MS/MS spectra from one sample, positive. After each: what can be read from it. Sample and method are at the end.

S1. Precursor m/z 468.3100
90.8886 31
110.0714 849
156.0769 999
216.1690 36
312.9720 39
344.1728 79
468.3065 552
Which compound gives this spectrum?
By mass alone: 156.0769 C6H10N3O2+, 110.0714 C5H8N3+. No confident formula. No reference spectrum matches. RT 220 s.

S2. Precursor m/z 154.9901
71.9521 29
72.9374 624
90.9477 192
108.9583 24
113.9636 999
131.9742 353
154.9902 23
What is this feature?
Reads as inorganic or metal-containing ion. RT 301 s.

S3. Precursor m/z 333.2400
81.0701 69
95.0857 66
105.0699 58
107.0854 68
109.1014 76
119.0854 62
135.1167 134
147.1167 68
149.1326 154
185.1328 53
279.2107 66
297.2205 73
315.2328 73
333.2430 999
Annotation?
By mass alone: 149.1326 C11H17+, 135.1167 C10H15+, 119.0854 C9H11+, 109.1014 C8H13+, 107.0854 C8H11+, 105.0699 C8H9+, 95.0857 C7H11+, 81.0701 C6H9+. Candidate ion formulas, none certain: C19H34NaO3+ (72% of fragment height). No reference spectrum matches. RT 251 s.

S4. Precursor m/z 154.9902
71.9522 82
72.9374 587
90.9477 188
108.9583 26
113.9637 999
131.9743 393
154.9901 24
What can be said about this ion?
Reads as inorganic or metal-containing ion. RT 248 s.

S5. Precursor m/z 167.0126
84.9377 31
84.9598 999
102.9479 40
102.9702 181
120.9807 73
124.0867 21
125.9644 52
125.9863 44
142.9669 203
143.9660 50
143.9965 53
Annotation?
Reads as inorganic or metal-containing ion. RT 279 s.

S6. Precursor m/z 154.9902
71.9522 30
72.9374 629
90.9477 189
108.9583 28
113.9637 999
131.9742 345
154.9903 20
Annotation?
Reads as inorganic or metal-containing ion. RT 290 s.

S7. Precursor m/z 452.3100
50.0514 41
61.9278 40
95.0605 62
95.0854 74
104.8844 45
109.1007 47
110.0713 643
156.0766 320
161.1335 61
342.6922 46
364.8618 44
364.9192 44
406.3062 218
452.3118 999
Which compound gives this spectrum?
Likely formula C24H41N3O5 ([M+H]+, ion C24H42N3O5+). RT 249 s.
Assigned peaks: m/z 95.0605 C5H7N2+ | m/z 95.0854 C7H11+ | m/z 109.1007 C8H13+ | m/z 110.0713 C5H8N3+ | m/z 156.0766 C6H10N3O2+ | m/z 161.1335 C12H17+ | m/z 406.3062 C23H40N3O3+ | m/z 452.3118 C24H42N3O5+ (precursor)
Possible structures for C24H41N3O5 [M+H]+ (probability): O=C(O)CCCCCCCCCCCCCCCCC(=O)NC(Cc1cnc[nH]1)C(=O)O (in silico), p=0.12 | O=C(CCCCCCCC1OC1CCCCCCCCO)NC(Cc1cnc[nH]1)C(=O)O (in silico), p=0.07 | something else, p=0.81

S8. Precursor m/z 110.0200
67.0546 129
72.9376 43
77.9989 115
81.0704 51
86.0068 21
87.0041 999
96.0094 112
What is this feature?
Probably not a sample metabolite as such: magnesium adduct ion, MgC2H4N3O+. This scan alone may not settle the call. RT 291 s.

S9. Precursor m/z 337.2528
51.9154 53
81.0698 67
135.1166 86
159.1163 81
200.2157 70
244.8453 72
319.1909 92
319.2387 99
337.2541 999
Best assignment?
Tentative composition C24H33O+. This scan alone may not settle the call. RT 244 s.

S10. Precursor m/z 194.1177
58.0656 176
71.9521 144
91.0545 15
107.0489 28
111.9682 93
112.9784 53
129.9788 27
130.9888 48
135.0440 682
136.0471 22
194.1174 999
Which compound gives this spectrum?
Likely formula C11H16NO2 ([M]+, ion C11H16NO2+). RT 190 s.
Assigned peaks: m/z 58.0656 C3H8N+ | m/z 107.0489 C7H7O+ | m/z 135.0440 C8H7O2+ | m/z 194.1174 C11H16NO2+ (precursor)
Possible structures for C11H16NO2 [M]+ (probability): (4-carboxyphenyl)methyl-trimethylazanium, C[N+](C)(C)Cc1ccc(C(=O)O)cc1, p=0.48 | (3-carboxyphenyl)methyl-trimethylazanium, C[N+](C)(C)Cc1cccc(C(=O)O)c1, p=0.03 | something else, p=0.49

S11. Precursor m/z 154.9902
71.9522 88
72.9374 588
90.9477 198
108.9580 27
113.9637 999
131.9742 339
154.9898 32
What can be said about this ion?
Reads as inorganic or metal-containing ion. RT 222 s.

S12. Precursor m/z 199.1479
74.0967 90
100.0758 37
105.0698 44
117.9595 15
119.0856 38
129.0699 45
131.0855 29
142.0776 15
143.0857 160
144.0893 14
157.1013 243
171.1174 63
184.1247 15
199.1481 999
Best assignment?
Tentative composition C15H19+. Possibly formed in the source. RT 282 s.
Assigned peaks: m/z 105.0698 C8H9+ | m/z 119.0856 C9H11+ | m/z 129.0699 C10H9+ | m/z 131.0855 C10H11+ | m/z 143.0857 C11H11+ | m/z 157.1013 C12H13+ | m/z 171.1174 C13H15+ | m/z 199.1481 C15H19+ (precursor)

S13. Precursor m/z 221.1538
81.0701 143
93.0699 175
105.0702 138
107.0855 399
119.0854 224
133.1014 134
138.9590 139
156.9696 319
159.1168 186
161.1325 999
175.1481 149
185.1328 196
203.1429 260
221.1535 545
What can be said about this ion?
Likely formula C14H20O2 ([M+H]+, ion C14H21O2+). RT 299 s.
Assigned peaks: m/z 81.0701 C6H9+ | m/z 93.0699 C7H9+ | m/z 105.0702 C8H9+ | m/z 107.0855 C8H11+ | m/z 119.0854 C9H11+ | m/z 133.1014 C10H13+ | m/z 159.1168 C12H15+ | m/z 161.1325 C12H17+ | m/z 175.1481 C13H19+ | m/z 185.1328 C14H17+ | m/z 203.1429 C14H19O+ | m/z 221.1535 C14H21O2+ (precursor)

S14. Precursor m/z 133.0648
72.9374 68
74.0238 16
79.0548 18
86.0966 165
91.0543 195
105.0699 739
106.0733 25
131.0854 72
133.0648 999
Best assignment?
Mass differences fit CO to 105.0699, C2H2O to 91.0543. By mass alone: 105.0699 C8H9+, 91.0543 C7H7+, 86.0966 C5H12N+. No confident formula. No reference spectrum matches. RT 196 s.

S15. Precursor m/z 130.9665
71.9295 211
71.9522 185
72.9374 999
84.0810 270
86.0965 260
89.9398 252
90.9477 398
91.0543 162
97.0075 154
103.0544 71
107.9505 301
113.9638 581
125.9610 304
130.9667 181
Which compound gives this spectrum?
Reads as inorganic or metal-containing ion. RT 185 s.

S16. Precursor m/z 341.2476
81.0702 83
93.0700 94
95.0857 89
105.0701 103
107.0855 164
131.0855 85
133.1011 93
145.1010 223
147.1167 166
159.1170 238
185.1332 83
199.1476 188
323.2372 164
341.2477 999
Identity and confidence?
Ion formula C23H33O2+; adduct and structure open. This scan alone may not settle the call. RT 290 s.
Assigned peaks: m/z 81.0702 C6H9+ | m/z 93.0700 C7H9+ | m/z 95.0857 C7H11+ | m/z 105.0701 C8H9+ | m/z 107.0855 C8H11+ | m/z 131.0855 C10H11+ | m/z 133.1011 C10H13+ | m/z 145.1010 C11H13+ | m/z 147.1167 C11H15+ | m/z 159.1170 C12H15+ | m/z 185.1332 C14H17+ | m/z 199.1476 C15H19+ | m/z 323.2372 C23H31O+ | m/z 341.2477 C23H33O2+ (precursor)

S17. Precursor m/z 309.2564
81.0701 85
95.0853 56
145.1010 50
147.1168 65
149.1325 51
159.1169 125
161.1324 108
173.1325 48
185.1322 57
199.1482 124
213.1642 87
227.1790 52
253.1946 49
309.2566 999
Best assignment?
Tentative composition C23H33+. This ion alone may not settle the call. RT 281 s.
Assigned peaks: m/z 81.0701 C6H9+ | m/z 95.0853 C7H11+ | m/z 145.1010 C11H13+ | m/z 147.1168 C11H15+ | m/z 149.1325 C11H17+ | m/z 159.1169 C12H15+ | m/z 161.1324 C12H17+ | m/z 173.1325 C13H17+ | m/z 185.1322 C14H17+ | m/z 199.1482 C15H19+ | m/z 213.1642 C16H21+ | m/z 227.1790 C17H23+ | m/z 253.1946 C19H25+ | m/z 309.2566 C23H33+ (precursor)

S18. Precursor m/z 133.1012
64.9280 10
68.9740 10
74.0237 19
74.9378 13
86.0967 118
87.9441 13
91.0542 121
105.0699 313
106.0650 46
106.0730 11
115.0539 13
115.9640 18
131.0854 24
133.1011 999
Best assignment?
Mass differences fit C2H4 to 105.0699, C3H6 to 91.0542. By mass alone: 131.0854 C10H11+, 105.0699 C8H9+, 91.0542 C7H7+. No confident formula. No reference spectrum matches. RT 174 s.

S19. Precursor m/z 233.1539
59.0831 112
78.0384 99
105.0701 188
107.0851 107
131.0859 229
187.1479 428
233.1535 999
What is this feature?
Likely formula C15H20O2 ([M+H]+, ion C15H21O2+). RT 210 s.
Assigned peaks: m/z 105.0701 C8H9+ | m/z 107.0851 C8H11+ | m/z 131.0859 C10H11+ | m/z 187.1479 C14H19+ | m/z 233.1535 C15H21O2+ (precursor)
Possible structures for C15H20O2 [M+H]+ (probability): Helenine, C=C1C(=O)OC2CC3(C)CCCC(C)C3=CC12, p=0.10 | something else, p=0.90

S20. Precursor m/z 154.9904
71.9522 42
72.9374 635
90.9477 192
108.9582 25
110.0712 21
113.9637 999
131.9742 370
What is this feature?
Reads as inorganic or metal-containing ion. RT 168 s.

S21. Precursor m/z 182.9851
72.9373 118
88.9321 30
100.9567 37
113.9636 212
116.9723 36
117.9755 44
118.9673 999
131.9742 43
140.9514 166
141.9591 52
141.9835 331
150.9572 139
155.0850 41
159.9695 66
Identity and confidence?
Reads as inorganic or metal-containing ion. RT 287 s.

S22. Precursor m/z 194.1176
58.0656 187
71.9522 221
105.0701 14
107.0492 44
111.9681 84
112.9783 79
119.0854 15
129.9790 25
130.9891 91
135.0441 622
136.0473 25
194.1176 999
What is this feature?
Likely formula C11H16NO2 ([M]+, ion C11H16NO2+). RT 223 s.
Assigned peaks: m/z 58.0656 C3H8N+ | m/z 107.0492 C7H7O+ | m/z 135.0441 C8H7O2+ | m/z 194.1176 C11H16NO2+ (precursor)
Possible structures for C11H16NO2 [M]+ (probability): (4-carboxyphenyl)methyl-trimethylazanium, C[N+](C)(C)Cc1ccc(C(=O)O)cc1, p=0.48 | (3-carboxyphenyl)methyl-trimethylazanium, C[N+](C)(C)Cc1cccc(C(=O)O)c1, p=0.03 | something else, p=0.49

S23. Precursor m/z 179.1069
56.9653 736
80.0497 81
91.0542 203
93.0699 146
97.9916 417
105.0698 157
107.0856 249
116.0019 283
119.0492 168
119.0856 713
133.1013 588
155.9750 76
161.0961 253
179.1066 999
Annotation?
Likely formula C11H14O2 ([M+H]+, ion C11H15O2+). RT 167 s.
Assigned peaks: m/z 91.0542 C7H7+ | m/z 93.0699 C7H9+ | m/z 105.0698 C8H9+ | m/z 107.0856 C8H11+ | m/z 119.0492 C8H7O+ | m/z 119.0856 C9H11+ | m/z 133.1013 C10H13+ | m/z 161.0961 C11H13O+ | m/z 179.1066 C11H15O2+ (precursor)
Possible structures for C11H14O2 [M+H]+ (probability): 3-(4-ethylphenyl)propanoic Acid, CCc1ccc(CCC(=O)O)cc1, p=0.06 | 2-Phenylpropyl Acetate, CC(=O)OCC(C)c1ccccc1, p=0.05 | something else, p=0.89

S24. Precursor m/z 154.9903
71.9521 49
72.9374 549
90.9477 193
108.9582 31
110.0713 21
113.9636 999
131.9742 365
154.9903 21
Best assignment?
Reads as inorganic or metal-containing ion. RT 190 s.

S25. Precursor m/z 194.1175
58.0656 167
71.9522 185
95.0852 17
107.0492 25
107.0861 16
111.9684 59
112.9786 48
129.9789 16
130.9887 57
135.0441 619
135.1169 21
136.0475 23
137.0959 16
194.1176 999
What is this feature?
Likely formula C11H16NO2 ([M]+, ion C11H16NO2+). RT 236 s.
Assigned peaks: m/z 58.0656 C3H8N+ | m/z 107.0492 C7H7O+ | m/z 135.0441 C8H7O2+ | m/z 194.1176 C11H16NO2+ (precursor)
Possible structures for C11H16NO2 [M]+ (probability): (4-carboxyphenyl)methyl-trimethylazanium, C[N+](C)(C)Cc1ccc(C(=O)O)cc1, p=0.48 | (3-carboxyphenyl)methyl-trimethylazanium, C[N+](C)(C)Cc1cccc(C(=O)O)c1, p=0.03 | something else, p=0.49

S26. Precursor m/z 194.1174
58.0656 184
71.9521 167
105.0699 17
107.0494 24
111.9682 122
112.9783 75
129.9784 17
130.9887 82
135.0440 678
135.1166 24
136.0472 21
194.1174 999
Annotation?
Likely formula C11H16NO2 ([M]+, ion C11H16NO2+). RT 264 s.
Assigned peaks: m/z 58.0656 C3H8N+ | m/z 135.0440 C8H7O2+ | m/z 194.1174 C11H16NO2+ (precursor)
Possible structures for C11H16NO2 [M]+ (probability): (4-carboxyphenyl)methyl-trimethylazanium, C[N+](C)(C)Cc1ccc(C(=O)O)cc1, p=0.48 | (3-carboxyphenyl)methyl-trimethylazanium, C[N+](C)(C)Cc1cccc(C(=O)O)c1, p=0.03 | something else, p=0.49

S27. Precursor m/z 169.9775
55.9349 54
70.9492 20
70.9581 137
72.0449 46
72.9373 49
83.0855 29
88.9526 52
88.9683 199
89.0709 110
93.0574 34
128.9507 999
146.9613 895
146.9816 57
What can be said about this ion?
Reads as inorganic or metal-containing ion. RT 174 s.

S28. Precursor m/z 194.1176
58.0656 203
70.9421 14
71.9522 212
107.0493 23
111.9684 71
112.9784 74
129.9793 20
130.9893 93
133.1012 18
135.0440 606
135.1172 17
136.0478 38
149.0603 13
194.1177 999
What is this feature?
Likely formula C11H16NO2 ([M]+, ion C11H16NO2+). RT 212 s.
Assigned peaks: m/z 58.0656 C3H8N+ | m/z 135.0440 C8H7O2+ | m/z 194.1177 C11H16NO2+ (precursor)
Possible structures for C11H16NO2 [M]+ (probability): (4-carboxyphenyl)methyl-trimethylazanium, C[N+](C)(C)Cc1ccc(C(=O)O)cc1, p=0.48 | (3-carboxyphenyl)methyl-trimethylazanium, C[N+](C)(C)Cc1cccc(C(=O)O)c1, p=0.03 | something else, p=0.49

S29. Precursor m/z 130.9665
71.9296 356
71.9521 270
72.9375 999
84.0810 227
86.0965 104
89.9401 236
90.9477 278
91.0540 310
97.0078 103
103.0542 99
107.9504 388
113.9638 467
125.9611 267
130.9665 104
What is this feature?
Reads as inorganic or metal-containing ion. RT 199 s.

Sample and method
Species: Rattus
Acquired on: Q Exactive
Preparation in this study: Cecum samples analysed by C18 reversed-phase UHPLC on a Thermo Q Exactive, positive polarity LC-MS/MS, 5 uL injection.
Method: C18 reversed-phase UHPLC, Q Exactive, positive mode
Material: cecum
Title: SEED - Rat Cecum
MassIVE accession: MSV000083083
